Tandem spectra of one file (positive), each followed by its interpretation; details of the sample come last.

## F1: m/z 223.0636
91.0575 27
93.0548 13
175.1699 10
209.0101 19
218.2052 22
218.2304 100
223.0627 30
Likely siloxane background ion. A better scan would help confirm this. Confidence 0.93. RT 228 s.

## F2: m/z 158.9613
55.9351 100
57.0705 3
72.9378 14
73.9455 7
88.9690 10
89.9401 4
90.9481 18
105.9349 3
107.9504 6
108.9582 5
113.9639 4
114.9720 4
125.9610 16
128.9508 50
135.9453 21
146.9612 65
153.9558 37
Likely inorganic or metal-containing ion. Confidence 0.80. RT 230 s.

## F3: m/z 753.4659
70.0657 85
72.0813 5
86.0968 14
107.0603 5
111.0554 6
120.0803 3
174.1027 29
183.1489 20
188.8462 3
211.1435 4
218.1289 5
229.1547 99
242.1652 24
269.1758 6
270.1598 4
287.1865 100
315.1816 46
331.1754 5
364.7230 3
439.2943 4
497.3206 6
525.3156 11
Best ion formula, uncertain: C39H61N8O7+. Confidence 0.54. RT 232 s.
Assigned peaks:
  70.0657 C4H8N+
  72.0813 C4H10N+
  86.0968 C5H12N+
  107.0603 C6H7N2+
  111.0554 C5H7N2O+
  174.1027 C10H12N3+
  183.1489 C10H19N2O+
  211.1435 C11H19N2O2+
  218.1289 C12H16N3O+
  229.1547 C11H21N2O3+
  242.1652 C15H20N3+
  315.1816 C17H23N4O2+
  331.1754 C16H27O7+
  525.3156 C23H41N8O6+

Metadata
Listed for the study as a whole: Botrytis cinerea, Bacillus subtilis
Mass spectrometer: Q Exactive HF
Method: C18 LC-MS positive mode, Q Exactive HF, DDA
Title: Botrytis-Bacillus - Interaction
